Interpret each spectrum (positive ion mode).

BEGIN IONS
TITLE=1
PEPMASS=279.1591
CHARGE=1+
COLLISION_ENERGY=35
57.070 7 C4H9+
121.029 4 C7H5O2+ (C9H18O2 lost)
149.024 100 C8H5O3+ (C8H18O lost)
219.058 6
END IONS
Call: [M+H]+ of C16H22O4; probably Dibutyl phthalate, CCCCOC(=O)c1ccccc1C(=O)OCCCC or a near isomer. Eluted at 0.2 min.
Ranked candidates for C16H22O4 [M+H]+: Dibutyl phthalate, CCCCOC(=O)c1ccccc1C(=O)OCCCC (0.82) | Diisobutyl phthalate, CC(C)COC(=O)c1ccccc1C(=O)OCC(C)C (0.06) | none of these (0.12)

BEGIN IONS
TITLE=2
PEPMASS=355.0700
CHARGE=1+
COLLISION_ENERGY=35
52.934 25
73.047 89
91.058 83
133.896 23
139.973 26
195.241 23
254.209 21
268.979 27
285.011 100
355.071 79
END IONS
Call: Likely siloxane background ion. Eluted at 0.3 min.

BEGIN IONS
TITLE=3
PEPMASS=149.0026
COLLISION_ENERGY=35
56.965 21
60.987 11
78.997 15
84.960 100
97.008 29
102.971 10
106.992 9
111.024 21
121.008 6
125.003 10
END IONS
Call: Probably not a sample metabolite as such: calcium adduct ion, CaC5H5N2O+. Eluted at 0.2 min.

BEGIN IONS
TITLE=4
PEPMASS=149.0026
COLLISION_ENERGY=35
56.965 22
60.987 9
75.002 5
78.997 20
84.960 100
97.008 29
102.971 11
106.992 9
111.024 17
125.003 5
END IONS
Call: Probably not a sample metabolite as such: calcium adduct ion, CaC5H5N2O+. Eluted at 0.3 min.

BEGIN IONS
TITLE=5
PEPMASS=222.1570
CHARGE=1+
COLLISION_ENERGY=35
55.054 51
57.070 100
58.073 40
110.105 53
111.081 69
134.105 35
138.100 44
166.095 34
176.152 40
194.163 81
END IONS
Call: Ion formula C14H21O2+; adduct and structure open. What was isolated is the M+1 isotope of that ion. Eluted at 0.4 min.

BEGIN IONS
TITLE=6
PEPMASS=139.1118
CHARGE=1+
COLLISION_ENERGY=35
55.054 11 C4H7+ (C5H8O lost)
69.034 100 C4H5O+ (C5H10 lost)
69.070 9 C5H9+ (C4H6O lost)
81.070 10 C6H9+ (C3H6O lost)
83.050 15 C5H7O+ (C4H8 lost)
84.960 56
97.008 14
97.065 11 C6H9O+ (C3H6 lost)
111.024 15
139.112 74 C9H15O+ (precursor)
END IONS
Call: C9H15O+; most likely C9H14O as [M+H]+. No structure assigned. Eluted at 0.3 min.
Ranked candidates for C9H14O [M+H]+: Isophorone, CC1=CC(=O)CC(C)(C)C1 (0.49) | 3,4,5-trimethylcyclohex-2-en-1-one, CC1=CC(=O)CC(C)C1C (0.09) | 3,5-dimethylcyclohept-2-en-1-one, CC1=CC(=O)CCC(C)C1 (0.05) | 5-ethyl-3-methylcyclohex-2-en-1-one, CCC1CC(=O)C=C(C)C1 (0.05) | none of these (0.32)

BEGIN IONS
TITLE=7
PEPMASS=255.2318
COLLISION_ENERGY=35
55.054 63 C4H7+
57.070 77 C4H9+ (C12H22O2 lost)
69.070 100 C5H9+ (C11H22O2 lost)
72.893 34
81.070 50 C6H9+ (C10H22O2 lost)
83.086 74 C6H11+ (C10H20O2 lost)
93.070 40 C7H9+ (C9H22O2 lost)
97.101 38 C7H13+ (C9H18O2 lost)
121.101 44 C9H13+ (C7H18O2 lost)
149.133 35
END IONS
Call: C16H31O2+; most likely C16H30O2 as [M+H]+. No structure assigned. Eluted at 0.3 min.

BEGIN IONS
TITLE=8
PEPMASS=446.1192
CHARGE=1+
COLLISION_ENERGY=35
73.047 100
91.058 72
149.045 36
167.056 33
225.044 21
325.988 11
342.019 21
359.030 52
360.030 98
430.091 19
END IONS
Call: Likely siloxane background ion. Eluted at 0.3 min.

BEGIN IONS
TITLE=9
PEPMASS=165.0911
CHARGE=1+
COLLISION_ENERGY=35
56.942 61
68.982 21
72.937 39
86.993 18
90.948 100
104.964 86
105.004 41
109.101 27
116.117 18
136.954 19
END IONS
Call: Tentative composition C10H13O2+. Much of the strong signal is not assigned to this ion. Eluted at 0.3 min.

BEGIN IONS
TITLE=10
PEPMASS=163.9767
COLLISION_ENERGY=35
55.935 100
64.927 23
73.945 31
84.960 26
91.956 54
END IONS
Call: Likely inorganic or metal-containing ion. Eluted at 0.3 min.

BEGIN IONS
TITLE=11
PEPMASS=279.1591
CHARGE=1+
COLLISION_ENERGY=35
57.070 14 C4H9+
121.029 5 C7H5O2+ (C9H18O2 lost)
149.024 100 C8H5O3+ (C8H18O lost)
219.057 7
END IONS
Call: [M+H]+ of C16H22O4; probably Dibutyl phthalate, CCCCOC(=O)c1ccccc1C(=O)OCCCC or a near isomer. Class: Benzene and substituted derivatives. Eluted at 0.3 min.
Ranked candidates for C16H22O4 [M+H]+: Dibutyl phthalate, CCCCOC(=O)c1ccccc1C(=O)OCCCC (0.81) | Diisobutyl phthalate, CC(C)COC(=O)c1ccccc1C(=O)OCC(C)C (0.06) | none of these (0.13)

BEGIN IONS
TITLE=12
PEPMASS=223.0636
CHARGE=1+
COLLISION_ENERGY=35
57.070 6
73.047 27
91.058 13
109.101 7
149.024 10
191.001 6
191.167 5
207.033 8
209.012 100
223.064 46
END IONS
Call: Likely metal adduct ion. Eluted at 0.2 min.

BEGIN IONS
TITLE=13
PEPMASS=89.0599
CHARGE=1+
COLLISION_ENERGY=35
54.941 3
60.927 4
61.029 100 C2H5O2+ (C2H4 lost)
79.018 5
END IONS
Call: C4H9O2+; most likely C4H8O2 as [M+H]+. No structure assigned. Eluted at 0.3 min.
Ranked candidates for C4H8O2 [M+H]+: Ethyl acetate, CCOC(C)=O (0.32) | Isopropyl formate, CC(C)OC=O (0.11) | 1,3-Dioxane, C1COCOC1 (0.04) | none of these (0.53)

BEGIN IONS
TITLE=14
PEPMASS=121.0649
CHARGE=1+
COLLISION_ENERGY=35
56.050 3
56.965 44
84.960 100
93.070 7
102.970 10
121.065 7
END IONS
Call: Tentative composition C8H9O+. This spectrum alone may not be enough to confirm it. Much of the strong signal is not assigned to this ion. The spectrum may be mixed. Eluted at 0.2 min.

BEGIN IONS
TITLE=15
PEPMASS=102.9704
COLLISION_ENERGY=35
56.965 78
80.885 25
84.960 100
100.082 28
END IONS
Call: Likely inorganic or metal-containing ion. Eluted at 0.2 min.

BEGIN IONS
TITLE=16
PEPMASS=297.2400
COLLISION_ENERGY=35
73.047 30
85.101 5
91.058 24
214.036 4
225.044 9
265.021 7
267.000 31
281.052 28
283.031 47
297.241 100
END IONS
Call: Ion formula C16H34NaO3+; adduct and structure open. This ion alone may not settle the call. Much of the strong signal is not assigned to this ion. The spectrum may be mixed. Eluted at 0.3 min.

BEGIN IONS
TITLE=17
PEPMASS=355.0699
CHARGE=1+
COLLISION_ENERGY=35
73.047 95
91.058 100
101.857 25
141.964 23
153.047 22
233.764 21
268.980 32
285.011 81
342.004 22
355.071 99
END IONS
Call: Likely siloxane background ion. Eluted at 0.2 min.

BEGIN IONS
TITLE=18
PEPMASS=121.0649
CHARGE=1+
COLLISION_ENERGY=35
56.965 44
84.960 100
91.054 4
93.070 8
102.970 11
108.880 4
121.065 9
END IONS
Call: Ion formula C8H9O+; adduct and structure open. May be an in-source fragment. Much of the strong signal is not assigned to this ion. The spectrum may be mixed. Eluted at 0.3 min.

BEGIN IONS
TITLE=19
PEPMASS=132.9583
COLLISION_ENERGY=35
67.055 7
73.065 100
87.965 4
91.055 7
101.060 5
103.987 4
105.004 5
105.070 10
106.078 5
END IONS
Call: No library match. No confident formula. The spectrum may be mixed. Eluted at 0.3 min.

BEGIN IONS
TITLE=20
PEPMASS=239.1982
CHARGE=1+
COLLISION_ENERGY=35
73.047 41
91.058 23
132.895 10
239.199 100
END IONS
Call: Likely siloxane background ion. Eluted at 0.3 min.

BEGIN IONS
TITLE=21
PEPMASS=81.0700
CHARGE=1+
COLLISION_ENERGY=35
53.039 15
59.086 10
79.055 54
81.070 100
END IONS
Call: Ion formula C6H9+; adduct and structure open. Eluted at 0.2 min.

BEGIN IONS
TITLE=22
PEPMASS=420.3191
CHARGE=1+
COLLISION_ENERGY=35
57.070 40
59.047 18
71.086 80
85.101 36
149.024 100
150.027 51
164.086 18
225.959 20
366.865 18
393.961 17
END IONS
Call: Tentatively Diisononyl phthalate, CC(C)CCCCCCOC(=O)c1ccccc1C(=O)OCCCCCCC(C)C or a related isomer (C26H42O4, [M+H]+). What was isolated is the M+1 isotope of that ion. Eluted at 0.2 min.

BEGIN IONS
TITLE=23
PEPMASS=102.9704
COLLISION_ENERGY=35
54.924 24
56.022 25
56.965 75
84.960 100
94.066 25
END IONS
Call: Likely inorganic or metal-containing ion. Eluted at 0.3 min.

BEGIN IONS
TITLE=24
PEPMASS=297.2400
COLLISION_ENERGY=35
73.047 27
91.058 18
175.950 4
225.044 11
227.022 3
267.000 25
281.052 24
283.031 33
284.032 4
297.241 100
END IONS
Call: Ion formula C16H34NaO3+; adduct and structure open. This ion alone may not settle the call. Much of the strong signal is not assigned to this ion. The spectrum may be mixed. Eluted at 0.3 min.

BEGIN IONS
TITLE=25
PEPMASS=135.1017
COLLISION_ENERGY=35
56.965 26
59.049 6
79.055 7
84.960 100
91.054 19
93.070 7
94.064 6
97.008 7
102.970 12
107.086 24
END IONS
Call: Tentative composition C6H15O3+. Much of the strong signal is not assigned to this ion. The spectrum may be mixed. Eluted at 0.3 min.

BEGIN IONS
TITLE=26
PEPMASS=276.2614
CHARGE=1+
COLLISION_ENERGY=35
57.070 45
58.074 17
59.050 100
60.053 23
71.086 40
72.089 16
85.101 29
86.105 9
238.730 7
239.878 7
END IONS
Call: C16H35O3+; most likely C16H34O3 as [M+H]+. No structure assigned. What was isolated is the M+1 isotope of that ion. Eluted at 0.2 min.

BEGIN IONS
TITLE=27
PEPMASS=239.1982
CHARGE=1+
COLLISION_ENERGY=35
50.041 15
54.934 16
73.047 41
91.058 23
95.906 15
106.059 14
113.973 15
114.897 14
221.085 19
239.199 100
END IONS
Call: Likely siloxane background ion. This scan alone may not settle the call. Eluted at 0.3 min.

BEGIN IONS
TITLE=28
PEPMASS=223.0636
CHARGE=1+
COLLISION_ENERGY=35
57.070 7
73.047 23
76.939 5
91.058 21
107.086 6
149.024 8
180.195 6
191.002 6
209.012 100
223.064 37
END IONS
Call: Likely metal adduct ion. Eluted at 0.3 min.

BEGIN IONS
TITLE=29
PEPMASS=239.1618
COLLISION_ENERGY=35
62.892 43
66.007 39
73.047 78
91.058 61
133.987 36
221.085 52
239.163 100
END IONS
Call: Likely siloxane background ion. This scan alone may not settle the call. The spectrum may be mixed. Eluted at 0.2 min.

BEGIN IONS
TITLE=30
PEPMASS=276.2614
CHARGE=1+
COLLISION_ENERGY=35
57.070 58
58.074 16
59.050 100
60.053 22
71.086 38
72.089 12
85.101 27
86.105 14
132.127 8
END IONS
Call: C16H35O3+; most likely C16H34O3 as [M+H]+. No structure assigned. What was isolated is the M+1 isotope of that ion. Eluted at 0.3 min.

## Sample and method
Sample origin: Vibrio cholerae
Mass spectrometer: Thermo Fusion Orbitrap
Study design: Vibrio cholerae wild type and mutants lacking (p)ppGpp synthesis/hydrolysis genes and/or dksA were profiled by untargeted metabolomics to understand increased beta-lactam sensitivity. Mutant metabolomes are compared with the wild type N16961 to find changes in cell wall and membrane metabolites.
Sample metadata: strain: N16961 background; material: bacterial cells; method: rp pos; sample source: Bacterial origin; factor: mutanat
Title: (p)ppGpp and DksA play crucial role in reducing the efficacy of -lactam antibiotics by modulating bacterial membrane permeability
